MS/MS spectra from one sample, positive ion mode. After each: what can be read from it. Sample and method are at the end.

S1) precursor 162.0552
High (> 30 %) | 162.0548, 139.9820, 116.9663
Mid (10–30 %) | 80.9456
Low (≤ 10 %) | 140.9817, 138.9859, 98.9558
Best ion formula, uncertain: C9H8NO2+. This spectrum alone may not be enough to confirm it. Some main peaks are unassigned, so the spectrum may be mixed. RT = 0.8 min

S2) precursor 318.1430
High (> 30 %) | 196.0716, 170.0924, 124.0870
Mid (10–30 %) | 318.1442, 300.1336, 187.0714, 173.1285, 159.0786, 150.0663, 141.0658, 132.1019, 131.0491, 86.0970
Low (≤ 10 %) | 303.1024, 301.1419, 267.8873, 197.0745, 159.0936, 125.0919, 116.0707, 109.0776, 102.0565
Losses from the precursor: H2O to 300.1336. Fragments with one fitting formula: 141.0658 C6H9N2O2+, 116.0707 C5H10NO2+, 86.0970 C5H12N+. Possible markers: 86.0970 (leucine or isoleucine immonium). Ranked ion formulas (unconfirmed): C16H20N3O4+ (81% of fragment height). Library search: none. RT = 0.8 min

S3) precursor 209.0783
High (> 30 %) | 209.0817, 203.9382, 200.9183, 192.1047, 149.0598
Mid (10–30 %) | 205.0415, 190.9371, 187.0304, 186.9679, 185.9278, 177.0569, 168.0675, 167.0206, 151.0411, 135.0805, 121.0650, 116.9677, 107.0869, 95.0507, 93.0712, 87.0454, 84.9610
Formula: undetermined. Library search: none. RT = 0.8 min

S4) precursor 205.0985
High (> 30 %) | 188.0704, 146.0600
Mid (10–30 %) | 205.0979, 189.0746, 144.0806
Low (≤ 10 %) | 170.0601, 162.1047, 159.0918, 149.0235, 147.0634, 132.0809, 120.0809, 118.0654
[M+H]+ of C11H12N2O2, probably Tryptophan, NC(Cc1c[nH]c2ccccc12)C(=O)O. Estimated probability 0.82. RT = 0.8 min.
Candidates for C11H12N2O2 [M+H]+, with the chance of each: Tryptophan, NC(Cc1c[nH]c2ccccc12)C(=O)O (82%) | other (18%)
Fragment ions: 118.0654 = C8H8N+ (*c1c[nH]c2ccccc12) | 120.0809 = C8H10N+ | 132.0809 = C9H10N+ (*Cc1c[nH]c2ccccc12) | 144.0806 = C10H10N+ | 146.0600 = C9H8NO+ | 159.0918 = C10H11N2+ tryptophan immonium | 170.0601 = C11H8NO+ | 188.0704 = C11H10NO2+ | 205.0979 = C11H13N2O2+ (precursor)

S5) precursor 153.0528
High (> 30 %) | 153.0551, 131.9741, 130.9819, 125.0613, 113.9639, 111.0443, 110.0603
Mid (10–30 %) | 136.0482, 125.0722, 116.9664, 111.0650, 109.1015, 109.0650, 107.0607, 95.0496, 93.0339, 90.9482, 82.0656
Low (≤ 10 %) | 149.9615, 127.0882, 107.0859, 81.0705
Composition C8H9O3+; not identified further. Some main peaks are unassigned, so the spectrum may be mixed. RT = 0.8 min

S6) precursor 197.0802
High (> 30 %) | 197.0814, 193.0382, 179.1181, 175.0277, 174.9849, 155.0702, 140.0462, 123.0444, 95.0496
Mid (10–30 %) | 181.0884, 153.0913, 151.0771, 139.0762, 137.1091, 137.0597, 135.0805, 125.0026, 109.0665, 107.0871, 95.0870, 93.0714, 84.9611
Ion C10H13O4+, likely [M+H]+ of C10H12O4; structure open. RT = 0.8 min

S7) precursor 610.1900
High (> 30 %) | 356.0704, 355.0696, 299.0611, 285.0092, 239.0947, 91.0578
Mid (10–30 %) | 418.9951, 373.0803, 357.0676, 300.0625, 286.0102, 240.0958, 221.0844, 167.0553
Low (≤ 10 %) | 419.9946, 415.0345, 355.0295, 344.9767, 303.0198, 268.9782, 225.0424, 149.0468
Likely siloxane background ion. Estimated probability 0.95. RT = 0.8 min

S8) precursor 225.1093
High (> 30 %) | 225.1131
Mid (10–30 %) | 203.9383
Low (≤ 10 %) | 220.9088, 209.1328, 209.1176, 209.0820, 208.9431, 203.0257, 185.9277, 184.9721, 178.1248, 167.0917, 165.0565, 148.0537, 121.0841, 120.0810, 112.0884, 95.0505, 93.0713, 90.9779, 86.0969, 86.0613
Fragments with one fitting formula: 86.0613 C4H8NO+. Formula: undetermined. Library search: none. RT = 0.8 min

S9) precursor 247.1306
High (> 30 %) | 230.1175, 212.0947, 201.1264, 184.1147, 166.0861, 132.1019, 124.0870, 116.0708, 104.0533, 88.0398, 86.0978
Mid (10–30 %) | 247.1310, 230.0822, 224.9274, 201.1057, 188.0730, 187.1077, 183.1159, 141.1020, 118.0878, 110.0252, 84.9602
Losses from the precursor: H2O + NH3 to 212.0947, CH2O2 to 201.1264, CH2O2 + H2O to 183.1159, C5H7NO3 to 118.0878. Fragments with one fitting formula: 116.0708 C5H10NO2+, 88.0398 C3H6NO2+. Formula: undetermined. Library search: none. RT = 0.7 min

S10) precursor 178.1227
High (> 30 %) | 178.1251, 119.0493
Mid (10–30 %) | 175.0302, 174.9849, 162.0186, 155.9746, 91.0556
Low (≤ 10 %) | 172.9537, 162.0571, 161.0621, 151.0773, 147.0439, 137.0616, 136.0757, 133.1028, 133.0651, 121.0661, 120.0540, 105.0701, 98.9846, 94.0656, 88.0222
Losses from the precursor: C3H6 to 136.0757, C2H7N to 133.0651, C3H9N to 119.0493. Fragments with one fitting formula: 121.0661 C8H9O+, 105.0701 C8H9+, 94.0656 C6H8N+. Formula: undetermined. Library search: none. RT = 0.8 min

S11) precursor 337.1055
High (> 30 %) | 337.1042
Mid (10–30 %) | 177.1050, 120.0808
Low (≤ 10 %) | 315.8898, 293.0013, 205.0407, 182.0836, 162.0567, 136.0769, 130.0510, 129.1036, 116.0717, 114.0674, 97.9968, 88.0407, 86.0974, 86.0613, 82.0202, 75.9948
Fragments with one fitting formula: 136.0769 C8H10NO+, 130.0510 C5H8NO3+, 120.0808 C8H10N+, 116.0717 C5H10NO2+, 86.0974 C5H12N+, 86.0613 C4H8NO+. Possible markers: 136.0769 (tyrosine immonium), 120.0808 (phenylalanine immonium), 86.0974 (leucine or isoleucine immonium). Formula: undetermined. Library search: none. RT = 0.8 min

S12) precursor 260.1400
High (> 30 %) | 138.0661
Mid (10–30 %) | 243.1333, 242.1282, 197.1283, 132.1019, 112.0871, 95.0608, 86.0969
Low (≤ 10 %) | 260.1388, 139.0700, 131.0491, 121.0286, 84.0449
Best ion formula, uncertain: C14H18N3O2+. Estimated probability 0.53. RT = 0.8 min.
Fragment ions: 84.0449 = C4H6NO+ | 86.0969 = C5H12N+ | 95.0608 = C5H7N2+ | 112.0871 = C5H10N3+ | 121.0286 = C7H5O2+ | 131.0491 = C9H7O+ | 132.1019 = C6H14NO2+ | 138.0661 = C6H8N3O+ | 242.1282 = C14H16N3O+ | 260.1388 = C14H18N3O2+ (precursor)

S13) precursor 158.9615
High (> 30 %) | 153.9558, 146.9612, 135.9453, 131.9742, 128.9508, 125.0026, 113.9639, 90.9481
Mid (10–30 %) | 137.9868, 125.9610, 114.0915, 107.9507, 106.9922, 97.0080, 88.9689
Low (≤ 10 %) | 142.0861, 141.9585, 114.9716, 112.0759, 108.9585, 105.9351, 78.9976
Likely inorganic or metal-containing ion. Estimated probability 0.80. RT = 0.7 min

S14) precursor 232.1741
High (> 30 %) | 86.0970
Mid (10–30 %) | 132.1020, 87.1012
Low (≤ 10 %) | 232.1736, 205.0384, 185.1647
Ion C11H23N2O3+, likely [M+H]+ of C11H22N2O3; structure open. Class: Carboxylic acids and derivatives. The selected precursor is its M+1 isotope peak. Estimated probability 0.89. RT = 0.8 min

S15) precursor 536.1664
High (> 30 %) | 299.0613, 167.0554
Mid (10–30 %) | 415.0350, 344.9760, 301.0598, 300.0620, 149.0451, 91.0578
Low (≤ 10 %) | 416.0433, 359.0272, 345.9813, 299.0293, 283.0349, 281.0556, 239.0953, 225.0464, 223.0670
Likely siloxane background ion. Estimated probability 0.95. RT = 0.8 min

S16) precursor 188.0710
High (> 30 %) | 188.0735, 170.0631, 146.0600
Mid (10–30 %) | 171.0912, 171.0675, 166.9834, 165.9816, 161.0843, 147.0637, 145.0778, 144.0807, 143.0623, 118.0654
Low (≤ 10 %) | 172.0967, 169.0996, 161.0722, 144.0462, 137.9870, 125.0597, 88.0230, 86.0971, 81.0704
Losses from the precursor: C2H2O to 146.0600, CO2 to 144.0807. Fragments with one fitting formula: 144.0807 C10H10N+, 118.0654 C8H8N+. Formula: undetermined. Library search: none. RT = 0.8 min

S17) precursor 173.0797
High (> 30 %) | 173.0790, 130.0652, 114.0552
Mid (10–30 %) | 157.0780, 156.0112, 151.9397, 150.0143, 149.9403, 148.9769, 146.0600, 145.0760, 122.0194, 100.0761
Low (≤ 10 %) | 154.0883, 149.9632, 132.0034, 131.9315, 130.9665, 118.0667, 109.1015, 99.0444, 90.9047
Fragments with one fitting formula: 114.0552 C5H8NO2+. Formula: undetermined. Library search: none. RT = 0.8 min

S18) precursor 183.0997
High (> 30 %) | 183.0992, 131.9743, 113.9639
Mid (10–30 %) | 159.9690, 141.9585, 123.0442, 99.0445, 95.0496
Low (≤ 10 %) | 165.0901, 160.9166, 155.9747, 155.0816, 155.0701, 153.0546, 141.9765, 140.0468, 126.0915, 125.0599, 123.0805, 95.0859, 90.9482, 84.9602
Best ion formula, uncertain: C6H11N6O+. This spectrum alone may not be enough to confirm it. Some main peaks are unassigned, so the spectrum may be mixed. RT = 0.8 min

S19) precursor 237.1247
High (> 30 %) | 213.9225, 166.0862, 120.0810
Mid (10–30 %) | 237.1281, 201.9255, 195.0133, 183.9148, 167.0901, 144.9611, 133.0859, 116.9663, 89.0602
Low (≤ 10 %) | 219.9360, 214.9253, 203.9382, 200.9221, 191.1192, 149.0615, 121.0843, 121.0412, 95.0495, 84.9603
Fragments with one fitting formula: 120.0810 C8H10N+, 89.0602 C4H9O2+. Possible markers: 120.0810 (phenylalanine immonium), 89.0602 (polyethylene glycol unit). Formula: undetermined. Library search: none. RT = 0.8 min

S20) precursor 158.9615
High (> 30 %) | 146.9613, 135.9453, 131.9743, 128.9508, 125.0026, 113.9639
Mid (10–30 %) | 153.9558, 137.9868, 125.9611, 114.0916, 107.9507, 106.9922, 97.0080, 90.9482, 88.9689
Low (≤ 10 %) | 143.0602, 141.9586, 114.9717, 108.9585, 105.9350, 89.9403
Likely inorganic or metal-containing ion. Estimated probability 0.80. RT = 0.8 min

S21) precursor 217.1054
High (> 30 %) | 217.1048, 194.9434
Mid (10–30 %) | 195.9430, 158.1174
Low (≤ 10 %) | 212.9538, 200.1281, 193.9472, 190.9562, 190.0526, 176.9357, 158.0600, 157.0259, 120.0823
Likely inorganic or metal-containing ion. This scan alone may not settle the call. Estimated probability 0.76. RT = 0.8 min

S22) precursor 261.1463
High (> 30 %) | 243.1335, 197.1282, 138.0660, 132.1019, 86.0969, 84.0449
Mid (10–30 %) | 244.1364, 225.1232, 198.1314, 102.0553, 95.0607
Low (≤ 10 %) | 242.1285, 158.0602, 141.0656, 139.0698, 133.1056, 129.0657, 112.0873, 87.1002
[M+H]+ of C11H20N2O5; a weak lead is Glu-Leu, CC(C)CC(NC(=O)C(N)CCC(=O)O)C(=O)O or something close to it. Class: Carboxylic acids and derivatives. Estimated probability 0.52. RT = 0.7 min.
Candidates for C11H20N2O5 [M+H]+, with the chance of each: Glu-Leu, CC(C)CC(NC(=O)C(N)CCC(=O)O)C(=O)O (41%) | other (59%)
Fragment ions: 84.0449 = C4H6NO+ | 86.0969 = C5H12N+ | 95.0607 = C5H7N2+ | 102.0553 = C4H8NO2+ | 129.0657 = C5H9N2O2+ | 132.1019 = C6H14NO2+ | 141.0656 = C6H9N2O2+ | 158.0602 = C10H8NO+ | 197.1282 = C10H17N2O2+ | 225.1232 = C11H17N2O3+ | 243.1335 = C11H19N2O4+

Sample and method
Organism listed for the study: Homo sapiens
Mass spectrometer: Q Exactive
Preparation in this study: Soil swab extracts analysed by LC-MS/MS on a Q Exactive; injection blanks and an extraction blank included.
This injection: material: soil beneath corpse left hip; time: 10 days since placement; health: post rupture; setting: pine forest; treatment: corpse decomposition
Study: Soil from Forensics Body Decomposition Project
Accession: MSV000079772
